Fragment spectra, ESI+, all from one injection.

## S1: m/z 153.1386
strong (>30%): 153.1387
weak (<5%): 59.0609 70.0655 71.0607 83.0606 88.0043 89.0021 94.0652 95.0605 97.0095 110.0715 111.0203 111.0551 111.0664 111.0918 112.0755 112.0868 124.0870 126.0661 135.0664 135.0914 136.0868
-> Best ion formula, uncertain: C9H17N2+. This scan alone may not settle the call. RT = 7.7 min

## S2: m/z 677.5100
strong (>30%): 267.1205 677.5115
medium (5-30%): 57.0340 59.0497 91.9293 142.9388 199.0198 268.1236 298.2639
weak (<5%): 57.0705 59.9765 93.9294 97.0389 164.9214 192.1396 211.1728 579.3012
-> Low-mass fragments fit 59.0497 C3H7O+, 57.0340 C3H5O+. Formula: undetermined. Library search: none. RT = 7.6 min

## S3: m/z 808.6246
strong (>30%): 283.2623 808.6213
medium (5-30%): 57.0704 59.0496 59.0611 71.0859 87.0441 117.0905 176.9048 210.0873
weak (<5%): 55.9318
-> Tentatively the lipid HexCer 39:1;O3 (C45H87NO9, [M+Na]+). Another ion of the same compound would help confirm this. RT = 7.6 min.
Fragment ions: m/z 808.6213 precursor; m/z 283.2623 C18H35O2+; m/z 117.0905 C6H13O2+; m/z 87.0441 C4H7O2+; m/z 71.0859 C5H11+; m/z 59.0496 C3H7O+; m/z 57.0704 C4H9+

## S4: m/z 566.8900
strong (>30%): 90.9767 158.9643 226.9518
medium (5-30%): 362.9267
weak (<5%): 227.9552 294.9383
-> Likely inorganic or metal-containing ion. RT = 7.7 min

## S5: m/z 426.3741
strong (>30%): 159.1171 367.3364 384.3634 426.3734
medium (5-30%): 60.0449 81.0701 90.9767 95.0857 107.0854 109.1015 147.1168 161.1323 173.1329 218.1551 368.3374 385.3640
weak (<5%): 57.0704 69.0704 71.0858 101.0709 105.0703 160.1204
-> Best ion formula, uncertain: C29H48NO+. This scan alone may not settle the call. RT = 7.5 min.
Fragment ions: m/z 426.3734 precursor; m/z 384.3634 C27H46N+ (loss of C2H2O); m/z 367.3364 C27H43+ (loss of C2H5NO); m/z 218.1551 C14H20NO+; m/z 173.1329 C13H17+; m/z 161.1323 C12H17+; m/z 159.1171 C12H15+; m/z 147.1168 C11H15+; m/z 109.1015 C8H13+; m/z 107.0854 C8H11+; m/z 105.0703 C8H9+; m/z 95.0857 C7H11+; m/z 81.0701 C6H9+; m/z 71.0858 C5H11+; m/z 69.0704 C5H9+; m/z 60.0449 C2H6NO+; m/z 57.0704 C4H9+

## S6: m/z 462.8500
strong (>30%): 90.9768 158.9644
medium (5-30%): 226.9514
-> Probably not a sample metabolite as such: salt cluster ion, C4H8O10Cl2Na6K+. RT = 7.6 min

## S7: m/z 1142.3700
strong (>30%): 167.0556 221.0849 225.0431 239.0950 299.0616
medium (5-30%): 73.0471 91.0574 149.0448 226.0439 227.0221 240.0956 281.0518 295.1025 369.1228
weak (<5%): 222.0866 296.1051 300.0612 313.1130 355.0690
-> Likely siloxane background ion. RT = 7.5 min

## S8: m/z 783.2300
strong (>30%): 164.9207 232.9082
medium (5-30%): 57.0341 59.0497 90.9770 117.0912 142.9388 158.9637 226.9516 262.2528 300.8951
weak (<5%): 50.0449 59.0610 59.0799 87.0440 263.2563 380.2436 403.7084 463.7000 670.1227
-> Low-mass fragments fit 59.0497 C3H7O+, 57.0341 C3H5O+. Formula: undetermined. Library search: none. RT = 7.6 min

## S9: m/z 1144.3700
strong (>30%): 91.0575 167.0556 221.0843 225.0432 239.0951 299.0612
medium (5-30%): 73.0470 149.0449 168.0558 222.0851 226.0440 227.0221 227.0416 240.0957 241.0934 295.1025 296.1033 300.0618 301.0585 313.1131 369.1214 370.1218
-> Likely siloxane background ion. RT = 7.4 min

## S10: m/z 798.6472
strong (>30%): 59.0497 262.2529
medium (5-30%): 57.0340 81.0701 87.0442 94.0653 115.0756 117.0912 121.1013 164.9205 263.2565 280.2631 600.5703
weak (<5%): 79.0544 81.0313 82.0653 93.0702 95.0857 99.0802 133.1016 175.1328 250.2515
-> Tentatively the lipid HexCer 40:2;O3 (C46H87NO9, [M+H]+). RT = 7.5 min.
Fragment ions: m/z 600.5703 C40H74NO2+; m/z 280.2631 C18H34NO+; m/z 262.2529 C18H32N+; m/z 121.1013 C9H13+; m/z 117.0912 C6H13O2+; m/z 115.0756 C6H11O2+; m/z 95.0857 C7H11+; m/z 94.0653 C6H8N+; m/z 87.0442 C4H7O2+; m/z 81.0701 C6H9+; m/z 59.0497 C3H7O+; m/z 57.0340 C3H5O+

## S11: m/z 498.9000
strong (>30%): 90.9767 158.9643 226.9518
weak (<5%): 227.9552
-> Probably not a sample metabolite as such: salt cluster ion, C7H3O10F6Na6+. RT = 7.7 min

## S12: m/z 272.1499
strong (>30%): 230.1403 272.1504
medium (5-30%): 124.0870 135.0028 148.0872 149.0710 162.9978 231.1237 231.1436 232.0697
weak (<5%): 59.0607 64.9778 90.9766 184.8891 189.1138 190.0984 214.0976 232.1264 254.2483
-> Best ion formula, uncertain: C14H18N5O+. Another ion of the same compound would help confirm this. RT = 7.6 min.
Fragment ions: m/z 272.1504 precursor; m/z 231.1237 C12H15N4O+ (loss of C2H3N); m/z 230.1403 C12H16N5+ (loss of C2H2O); m/z 149.0710 C8H9N2O+; m/z 148.0872 C8H10N3+; m/z 124.0870 C6H10N3+

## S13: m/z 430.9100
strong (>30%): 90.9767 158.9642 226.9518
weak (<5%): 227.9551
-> Likely inorganic or metal-containing ion. RT = 7.7 min

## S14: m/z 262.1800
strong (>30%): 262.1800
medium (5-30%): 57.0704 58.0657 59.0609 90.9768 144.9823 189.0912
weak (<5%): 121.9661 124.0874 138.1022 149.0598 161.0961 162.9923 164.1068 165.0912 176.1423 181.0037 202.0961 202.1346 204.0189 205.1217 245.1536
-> C16H24NO2+; most likely C16H23NO2 as [M+H]+. No structure assigned. RT = 7.7 min.
Possible structures for C16H25NO3 [M+H-H2O]+ (probability): Axomadol, COc1cccc(C2(O)CC(O)CCC2CN(C)C)c1: 0.15; not listed: 0.85
Fragment ions: m/z 262.1800 precursor; m/z 245.1536 C16H21O2+ (loss of NH3); m/z 205.1217 C13H17O2+ (loss of C3H7N); m/z 189.0912 C12H13O2+ (loss of C4H11N); m/z 164.1068 C10H14NO+ (loss of C6H10O); m/z 149.0598 C9H9O2+; m/z 58.0657 C3H8N+; m/z 57.0704 C4H9+

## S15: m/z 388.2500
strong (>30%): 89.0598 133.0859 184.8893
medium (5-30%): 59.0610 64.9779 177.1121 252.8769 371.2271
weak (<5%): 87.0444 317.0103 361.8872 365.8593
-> Low-mass fragments fit 89.0598 C4H9O2+, 59.0610 C2H7N2+. Commonly read as 89.0598 (polyethylene glycol unit), though other structures fit. Formula: undetermined. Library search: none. RT = 7.6 min

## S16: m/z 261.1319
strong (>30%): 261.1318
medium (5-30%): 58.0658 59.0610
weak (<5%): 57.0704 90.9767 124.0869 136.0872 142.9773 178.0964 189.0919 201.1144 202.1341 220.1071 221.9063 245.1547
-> Best ion formula, uncertain: C10H22NaO6+. Another ion of the same compound would help confirm this. RT = 7.4 min

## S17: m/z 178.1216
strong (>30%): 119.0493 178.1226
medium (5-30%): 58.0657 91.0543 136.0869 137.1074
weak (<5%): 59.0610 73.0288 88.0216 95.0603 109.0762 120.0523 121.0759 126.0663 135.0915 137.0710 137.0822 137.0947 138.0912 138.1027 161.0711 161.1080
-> C11H16NO+; most likely C11H16NO as [M]+. No structure assigned. This scan alone may not settle the call. RT = 7.5 min.
Possible structures for C11H16NO [M]+ (probability): trimethyl(phenacyl)azanium, C[N+](C)(C)CC(=O)c1ccccc1: 0.26; (3-formylphenyl)methyl-trimethylazanium, C[N+](C)(C)Cc1cccc(C=O)c1: 0.03; (2-formylphenyl)methyl-trimethylazanium, C[N+](C)(C)Cc1ccccc1C=O: 0.03; not listed: 0.68
Fragment ions: m/z 178.1226 precursor; m/z 138.0912 C8H12NO+ (loss of C3H4); m/z 119.0493 C8H7O+ (loss of C3H9N); m/z 91.0543 C7H7+ (loss of C4H9NO); m/z 58.0657 C3H8N+

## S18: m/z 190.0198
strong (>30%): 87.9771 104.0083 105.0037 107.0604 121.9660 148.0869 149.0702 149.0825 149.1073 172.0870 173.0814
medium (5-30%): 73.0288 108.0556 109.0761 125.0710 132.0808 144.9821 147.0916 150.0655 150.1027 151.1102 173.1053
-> Formula: undetermined. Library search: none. RT = 7.7 min

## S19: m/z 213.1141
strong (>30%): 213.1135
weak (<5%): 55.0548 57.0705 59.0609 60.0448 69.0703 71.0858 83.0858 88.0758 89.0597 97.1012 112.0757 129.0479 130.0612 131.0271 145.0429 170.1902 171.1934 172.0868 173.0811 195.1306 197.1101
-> Best ion formula, uncertain: C12H13N4+. Another ion of the same compound would help confirm this. RT = 7.6 min

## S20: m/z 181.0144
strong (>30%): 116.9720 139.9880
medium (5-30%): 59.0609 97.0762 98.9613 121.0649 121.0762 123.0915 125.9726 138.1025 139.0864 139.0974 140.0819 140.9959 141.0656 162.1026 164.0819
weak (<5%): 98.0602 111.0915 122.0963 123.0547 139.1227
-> Probably not a sample metabolite as such: nickel adduct ion, NiC6H9N3+. RT = 7.5 min

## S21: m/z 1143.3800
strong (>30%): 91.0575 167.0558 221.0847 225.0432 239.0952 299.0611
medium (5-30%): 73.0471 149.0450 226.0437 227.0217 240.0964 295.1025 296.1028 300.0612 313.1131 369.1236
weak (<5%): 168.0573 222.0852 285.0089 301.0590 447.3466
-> Likely siloxane background ion. RT = 7.6 min

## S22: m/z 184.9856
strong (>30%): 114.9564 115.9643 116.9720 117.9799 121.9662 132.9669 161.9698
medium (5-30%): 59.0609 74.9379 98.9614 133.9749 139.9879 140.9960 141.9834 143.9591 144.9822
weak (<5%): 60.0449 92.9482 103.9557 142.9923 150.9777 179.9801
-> Likely inorganic or metal-containing ion. RT = 7.6 min

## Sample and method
Organism or sample type: Homo sapiens
Acquired on: Q Exactive
Material: feces
Time: day 2
Method: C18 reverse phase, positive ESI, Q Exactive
Extract: ethanol-water (9:1)
Tags: SEED, untargeted metabolomics, fecal
